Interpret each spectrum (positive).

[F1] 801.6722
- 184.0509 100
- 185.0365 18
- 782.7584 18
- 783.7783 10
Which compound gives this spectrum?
Tentatively the lipid SM 41:2;O2 (C46H91N2O6P, [M+H]+). What was isolated is the M+2 isotope of that ion. Observed at 22.6 min.

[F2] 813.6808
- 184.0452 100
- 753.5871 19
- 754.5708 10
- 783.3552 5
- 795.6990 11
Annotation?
Composition C47H94N2O6P+; not identified further. This scan alone may not settle the call. Observed at 22.7 min.

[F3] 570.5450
- 93.0695 5 [C7H9+]
- 95.0851 36 [C7H11+]
- 96.0915 4
- 97.1011 9 [C7H13+]
- 107.0852 5 [C8H11+]
- 109.1009 23 [C8H13+]
- 111.1170 5 [C8H15+]
- 121.1009 19 [C9H13+]
- 123.1166 12 [C9H15+]
- 135.1166 18 [C10H15+]
- 137.1324 5 [C10H17+]
- 139.1115 3 [C9H15O+]
- 149.1322 8 [C11H17+]
- 151.1480 2 [C11H19+]
- 158.1918 3
- 172.2074 3
- 207.2101 3 [C15H27+]
- 225.2209 18 [C15H29O+]
- 254.2855 10
- 272.2959 19
- 299.2575 2 [C18H35O3+]
- 570.5460 100 [C35H72NO4+ (precursor)]
Best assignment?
Tentative composition C35H72NO4+. This scan alone may not settle the call. Observed at 22.7 min.

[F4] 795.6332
- 146.9816 15 [C2H5NaO4P+]
- 612.5677 100
- 613.5720 19
- 736.5604 43 [C41H80NNaO6P+ (C3H9N lost)]
- 737.5638 9
What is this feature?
Likely formula C44H89N2O6P ([M+Na]+, ion C44H89N2NaO6P+). Observed at 22.8 min.

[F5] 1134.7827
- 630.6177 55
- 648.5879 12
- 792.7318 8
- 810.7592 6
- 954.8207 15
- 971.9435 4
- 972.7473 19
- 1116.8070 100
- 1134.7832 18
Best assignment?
Tentative composition C60H112NO18+. This scan alone may not settle the call. Observed at 22.8 min.

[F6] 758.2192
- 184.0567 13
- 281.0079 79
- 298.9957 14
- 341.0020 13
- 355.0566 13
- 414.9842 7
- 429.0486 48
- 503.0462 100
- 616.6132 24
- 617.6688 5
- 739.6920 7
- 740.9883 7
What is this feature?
Reads as siloxane background ion. This scan alone may not settle the call. Observed at 22.8 min.

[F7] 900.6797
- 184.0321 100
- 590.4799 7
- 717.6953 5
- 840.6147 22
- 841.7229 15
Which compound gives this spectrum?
Tentative composition C54H95NO7P+. This scan alone may not settle the call. Observed at 22.8 min.

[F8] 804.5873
- 184.0971 11 [C9H14NO3+]
- 385.2991 27
- 420.3626 100 [C30H46N+]
- 786.7086 14
What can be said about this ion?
Composition C47H83NO7P+; not identified further. Likely class: Glycerophospholipids. This scan alone may not settle the call. Observed at 22.9 min.

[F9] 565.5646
- 281.2947 23 [C18H37N2+]
- 282.2786 98 [C18H36NO+]
- 299.3051 34 [C18H39N2O+]
- 309.3258 23 [C20H41N2+]
- 310.3099 100 [C20H40NO+]
- 327.3363 31 [C20H43N2O+]
Best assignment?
[M+H]+ of C36H72N2O2; probably N-[2-(hexadecanoylamino)ethyl]octadecanamide, CCCCCCCCCCCCCCCCCC(=O)NCCNC(=O)CCCCCCCCCCCCCCC or a near isomer. Likely class: Fatty Acyls. Observed at 22.9 min.
Possible structures for C36H72N2O2 [M+H]+ (probability): N-[2-(hexadecanoylamino)ethyl]octadecanamide, CCCCCCCCCCCCCCCCCC(=O)NCCNC(=O)CCCCCCCCCCCCCCC 0.73; none of these 0.27

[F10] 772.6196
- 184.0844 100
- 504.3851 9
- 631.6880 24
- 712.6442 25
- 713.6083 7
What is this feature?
Tentative composition C44H87NO7P+. This scan alone may not settle the call. Observed at 22.9 min.

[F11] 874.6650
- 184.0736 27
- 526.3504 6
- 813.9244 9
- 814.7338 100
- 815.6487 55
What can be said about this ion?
Tentative composition C52H93NO7P+. Observed at 22.9 min.

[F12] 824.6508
- 184.0955 100 [C9H14NO3+]
- 763.7389 5
- 764.6567 34
- 765.6286 15
Best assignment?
Likely formula C48H90NO7P ([M+H]+, ion C48H91NO7P+). Likely class: Glycerophospholipids. This scan alone may not settle the call. Observed at 23.0 min.

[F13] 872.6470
- 146.9817 15 [C2H5NaO4P+]
- 667.6014 15 [C45H79O3+]
- 689.5828 43
- 690.5880 4
- 813.5763 100 [C47H83NaO7P+ (C3H9N lost)]
- 814.5801 11
- 872.6499 20 [C50H92NNaO7P+ (precursor)]
What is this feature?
Likely formula C50H92NO7P ([M+Na]+, ion C50H92NNaO7P+). Observed at 23.0 min.

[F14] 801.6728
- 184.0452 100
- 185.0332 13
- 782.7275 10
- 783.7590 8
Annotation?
Tentative composition C46H92N2O6P+. What was isolated is the M+2 isotope of that ion. Observed at 23.0 min.

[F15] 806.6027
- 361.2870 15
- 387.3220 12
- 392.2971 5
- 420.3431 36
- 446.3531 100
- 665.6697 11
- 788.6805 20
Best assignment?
Composition C47H85NO7P+; not identified further. Likely class: Glycerophospholipids. This scan alone may not settle the call. Observed at 23.1 min.

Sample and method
Species: Homo sapiens
Instrument: LTQ Velos ETD
Run details: clinical group: reference population, no known metabolic disease; method: LC-MS/MS lipidomics positive mode; material: blood plasma
Title: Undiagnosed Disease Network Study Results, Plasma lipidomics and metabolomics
